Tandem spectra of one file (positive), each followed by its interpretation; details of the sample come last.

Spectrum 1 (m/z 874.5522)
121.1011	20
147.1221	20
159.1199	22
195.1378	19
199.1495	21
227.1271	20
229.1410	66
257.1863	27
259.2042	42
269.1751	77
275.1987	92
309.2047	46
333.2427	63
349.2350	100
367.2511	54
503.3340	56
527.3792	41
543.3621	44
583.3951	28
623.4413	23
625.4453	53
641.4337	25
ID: No formula scored well. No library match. Observed at 5.7 min.

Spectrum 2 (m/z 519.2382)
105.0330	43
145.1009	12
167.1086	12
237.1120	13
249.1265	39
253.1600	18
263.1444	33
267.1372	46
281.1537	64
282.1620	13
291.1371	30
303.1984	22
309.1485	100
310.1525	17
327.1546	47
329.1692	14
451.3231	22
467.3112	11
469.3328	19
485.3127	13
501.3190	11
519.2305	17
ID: Fragments with one fitting formula: 145.1009 C11H13+. No formula scored well. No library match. Observed at 5.7 min.

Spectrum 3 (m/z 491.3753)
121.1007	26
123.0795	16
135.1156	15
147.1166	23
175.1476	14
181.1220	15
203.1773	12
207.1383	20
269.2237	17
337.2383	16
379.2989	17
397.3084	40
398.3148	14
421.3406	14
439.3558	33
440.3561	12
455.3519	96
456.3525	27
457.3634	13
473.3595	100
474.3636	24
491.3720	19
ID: Losses from the precursor: 2 H2O to 455.3519. Tentative composition C30H51O5+. Observed at 5.7 min.

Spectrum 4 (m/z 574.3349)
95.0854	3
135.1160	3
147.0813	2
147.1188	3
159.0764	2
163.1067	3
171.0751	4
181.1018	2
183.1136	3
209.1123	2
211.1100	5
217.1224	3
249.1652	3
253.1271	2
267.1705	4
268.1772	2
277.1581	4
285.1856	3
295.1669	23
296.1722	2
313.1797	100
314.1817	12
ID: Tentative composition C30H49NNaO8+. This ion alone may not settle the call. Observed at 5.7 min.

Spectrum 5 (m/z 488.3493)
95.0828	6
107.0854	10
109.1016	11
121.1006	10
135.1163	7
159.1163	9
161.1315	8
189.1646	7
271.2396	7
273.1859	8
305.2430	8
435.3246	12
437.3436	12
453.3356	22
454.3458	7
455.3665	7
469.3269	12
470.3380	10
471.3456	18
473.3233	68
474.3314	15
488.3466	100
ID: Losses from the precursor: H2O to 470.3380. Fragments with one fitting formula: 159.1163 C12H15+, 135.1163 C10H15+, 107.0854 C8H11+. No formula scored well. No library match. Observed at 5.8 min.

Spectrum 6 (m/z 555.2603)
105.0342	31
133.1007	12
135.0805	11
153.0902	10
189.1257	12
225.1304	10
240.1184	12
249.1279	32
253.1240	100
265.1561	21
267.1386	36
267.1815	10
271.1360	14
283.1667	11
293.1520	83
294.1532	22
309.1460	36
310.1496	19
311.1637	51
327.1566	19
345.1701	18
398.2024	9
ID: Fragments with one fitting formula: 135.0805 C9H11O+. No formula scored well. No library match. Observed at 5.8 min.

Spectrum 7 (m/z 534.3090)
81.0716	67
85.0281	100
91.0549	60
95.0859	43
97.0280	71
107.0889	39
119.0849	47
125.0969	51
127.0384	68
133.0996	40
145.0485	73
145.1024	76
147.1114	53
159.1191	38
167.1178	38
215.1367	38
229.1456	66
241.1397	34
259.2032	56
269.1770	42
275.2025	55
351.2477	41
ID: Fragments with one fitting formula: 167.1178 C9H15N2O+, 147.1114 C6H15N2O2+, 127.0384 C6H7O3+, 119.0849 C9H11+, 97.0280 C5H5O2+, 85.0281 C4H5O2+. No formula scored well. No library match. Observed at 5.8 min.

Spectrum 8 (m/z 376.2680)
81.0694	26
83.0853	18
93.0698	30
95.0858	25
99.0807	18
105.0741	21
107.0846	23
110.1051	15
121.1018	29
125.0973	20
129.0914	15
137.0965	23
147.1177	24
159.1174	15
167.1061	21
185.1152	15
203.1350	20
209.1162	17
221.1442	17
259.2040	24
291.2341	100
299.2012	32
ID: Tentative composition C19H38NO6+. A better scan would help confirm this. Observed at 5.8 min.

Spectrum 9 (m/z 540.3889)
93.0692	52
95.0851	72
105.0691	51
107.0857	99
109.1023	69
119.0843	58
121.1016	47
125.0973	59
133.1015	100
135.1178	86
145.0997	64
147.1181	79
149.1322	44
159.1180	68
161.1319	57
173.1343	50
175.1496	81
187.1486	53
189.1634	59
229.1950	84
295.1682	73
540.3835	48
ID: Composition C30H54NO7+; not identified further. A better scan would help confirm this. Observed at 5.9 min.

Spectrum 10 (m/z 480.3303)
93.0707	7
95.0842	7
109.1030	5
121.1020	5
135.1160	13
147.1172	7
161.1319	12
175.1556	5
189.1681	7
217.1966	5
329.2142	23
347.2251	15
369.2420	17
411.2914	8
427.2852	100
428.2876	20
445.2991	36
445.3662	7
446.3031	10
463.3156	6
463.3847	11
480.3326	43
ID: Fragments: 369.2420 C24H33O3+, 135.1160 C10H15+, 95.0842 C7H11+. Tentative composition C27H46NO6+. Observed at 5.9 min.

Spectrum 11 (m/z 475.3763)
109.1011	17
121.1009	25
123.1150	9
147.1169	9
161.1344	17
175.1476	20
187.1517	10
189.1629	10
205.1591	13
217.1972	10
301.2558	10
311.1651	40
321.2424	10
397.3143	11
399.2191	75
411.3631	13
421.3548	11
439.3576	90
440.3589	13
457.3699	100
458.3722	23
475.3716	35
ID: Tentative composition C30H51O4+. This ion alone may not settle the call. Observed at 5.9 min.

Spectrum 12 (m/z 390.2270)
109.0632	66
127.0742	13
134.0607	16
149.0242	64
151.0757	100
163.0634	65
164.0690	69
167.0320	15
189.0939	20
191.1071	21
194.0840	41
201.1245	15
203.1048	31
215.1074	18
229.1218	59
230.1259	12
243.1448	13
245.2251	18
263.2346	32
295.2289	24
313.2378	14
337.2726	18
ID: Fragments: 245.2251 C18H29+, 229.1218 C15H17O2+, 203.1048 C13H15O2+, 167.0320 C8H7O4+, 164.0690 C9H10NO2+, 127.0742 C7H11O2+. Tentative composition C22H32NO5+. Observed at 6.0 min.

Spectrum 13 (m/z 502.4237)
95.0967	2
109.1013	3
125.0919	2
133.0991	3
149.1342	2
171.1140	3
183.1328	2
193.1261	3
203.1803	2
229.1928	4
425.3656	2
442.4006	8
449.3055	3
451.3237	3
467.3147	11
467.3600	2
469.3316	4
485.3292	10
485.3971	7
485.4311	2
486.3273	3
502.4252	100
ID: Losses from the precursor: NH3 to 485.3971, C2H4O2 to 442.4006. Fragments with one fitting formula: 109.1013 C8H13+. No formula scored well. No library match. Observed at 6.0 min.

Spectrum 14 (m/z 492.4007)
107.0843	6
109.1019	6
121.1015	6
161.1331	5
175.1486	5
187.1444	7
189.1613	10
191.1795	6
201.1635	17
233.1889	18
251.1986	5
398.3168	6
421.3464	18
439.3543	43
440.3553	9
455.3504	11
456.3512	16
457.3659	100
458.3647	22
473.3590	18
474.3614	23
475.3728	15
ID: Losses from the precursor: NH3 to 475.3728. Fragments with one fitting formula: 107.0843 C8H11+. No formula scored well. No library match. Observed at 6.0 min.

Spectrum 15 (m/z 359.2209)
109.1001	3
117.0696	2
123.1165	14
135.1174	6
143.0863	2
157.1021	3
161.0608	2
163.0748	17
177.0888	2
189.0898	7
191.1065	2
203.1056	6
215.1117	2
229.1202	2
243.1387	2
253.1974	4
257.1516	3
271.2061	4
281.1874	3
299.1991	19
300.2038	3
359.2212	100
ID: Losses from the precursor: C2H4O2 to 299.1991. Fragments: 299.1991 C20H27O2+, 163.0748 C10H11O2+, 123.1165 C9H15+. C22H31O4+; most likely C22H30O4 as [M+H]+. No structure assigned. Observed at 6.0 min.
Chance of each structure: CC(=O)OC1CC2C(C)C3=CC(=O)OC3=CC2C2(C)CCCC(C)(C)C12 as [M+H]+ 10% | CC(=O)OC1CCC2(C)C3CC4OC(=O)C(C)=C4C=C3CCC2C1(C)C as [M+H]+ 5% | CC(=O)OCC1(C)CCCC2(C)C3CC4(O)OC(=O)C=C4C(C)C3CCC12 as [M+H-H2O]+ 3% | other 82%

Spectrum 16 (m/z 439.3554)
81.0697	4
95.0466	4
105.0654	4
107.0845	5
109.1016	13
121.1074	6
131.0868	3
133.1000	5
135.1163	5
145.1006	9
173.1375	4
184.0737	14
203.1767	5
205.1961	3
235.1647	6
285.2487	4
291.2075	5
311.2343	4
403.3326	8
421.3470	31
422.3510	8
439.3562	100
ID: Losses from the precursor: 2 H2O to 403.3326. Fragments with one fitting formula: 145.1006 C11H13+, 135.1163 C10H15+, 107.0845 C8H11+, 105.0654 C3H9N2O2+, 81.0697 C6H9+. No formula scored well. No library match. Observed at 6.0 min.

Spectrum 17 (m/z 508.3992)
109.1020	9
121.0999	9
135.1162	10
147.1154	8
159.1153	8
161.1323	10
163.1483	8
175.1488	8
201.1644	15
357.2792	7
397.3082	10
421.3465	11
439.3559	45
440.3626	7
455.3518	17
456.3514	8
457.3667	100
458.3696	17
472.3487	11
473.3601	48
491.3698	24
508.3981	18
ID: Losses from the precursor: NH3 to 491.3698, H2O + NH3 to 473.3601. C30H54NO5+; most likely C30H50O5 as [M+NH4]+. No structure assigned. Observed at 6.1 min.

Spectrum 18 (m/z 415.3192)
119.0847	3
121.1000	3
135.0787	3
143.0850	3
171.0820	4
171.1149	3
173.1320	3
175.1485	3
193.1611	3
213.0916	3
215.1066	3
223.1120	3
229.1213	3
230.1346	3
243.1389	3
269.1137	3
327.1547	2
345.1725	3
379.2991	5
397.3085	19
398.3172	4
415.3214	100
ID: Losses from the precursor: H2O to 397.3085. Fragments with one fitting formula: 173.1320 C13H17+, 143.0850 C11H11+, 119.0847 C9H11+. Candidate ion formulas, none certain: C27H43O3+ 0.95. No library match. Observed at 6.1 min.

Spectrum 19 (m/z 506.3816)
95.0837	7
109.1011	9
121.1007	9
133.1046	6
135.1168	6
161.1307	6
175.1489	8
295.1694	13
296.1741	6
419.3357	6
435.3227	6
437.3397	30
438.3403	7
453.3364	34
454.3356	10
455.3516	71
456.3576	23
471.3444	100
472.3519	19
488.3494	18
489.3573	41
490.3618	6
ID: Losses from the precursor: H2O + NH3 to 471.3444. Tentative composition C30H52NO5+. Observed at 6.1 min.

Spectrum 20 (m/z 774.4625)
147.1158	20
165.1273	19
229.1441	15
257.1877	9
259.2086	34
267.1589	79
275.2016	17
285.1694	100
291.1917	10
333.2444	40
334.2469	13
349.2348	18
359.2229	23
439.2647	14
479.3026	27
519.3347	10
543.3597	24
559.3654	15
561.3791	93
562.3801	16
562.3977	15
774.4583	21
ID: Fragments with one fitting formula: 147.1158 C11H15+. No formula scored well. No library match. Observed at 6.1 min.

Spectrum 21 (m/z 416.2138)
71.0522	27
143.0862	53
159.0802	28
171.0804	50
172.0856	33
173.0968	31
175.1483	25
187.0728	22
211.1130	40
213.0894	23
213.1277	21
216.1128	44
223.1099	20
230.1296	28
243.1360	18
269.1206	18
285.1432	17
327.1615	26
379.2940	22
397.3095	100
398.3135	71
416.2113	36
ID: Tentative composition C24H31O6+. The selected precursor is its M+1 isotope peak. Observed at 6.2 min.

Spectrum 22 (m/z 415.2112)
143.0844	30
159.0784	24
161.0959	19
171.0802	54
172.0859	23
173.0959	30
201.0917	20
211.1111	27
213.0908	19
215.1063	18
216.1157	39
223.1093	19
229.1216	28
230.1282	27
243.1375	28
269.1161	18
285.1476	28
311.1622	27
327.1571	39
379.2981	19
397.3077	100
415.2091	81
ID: Peaks explained: 327.1571 C20H23O4+, 171.0802 C12H11O+, 143.0844 C11H11+. Tentative composition C24H31O6+. Observed at 6.2 min.

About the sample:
Source: Euphorbia amygdaloides
Instrument: Maxis II q-TOF
Preparation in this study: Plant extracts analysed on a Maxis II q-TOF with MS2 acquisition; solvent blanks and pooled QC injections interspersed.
Title: Various plant parts
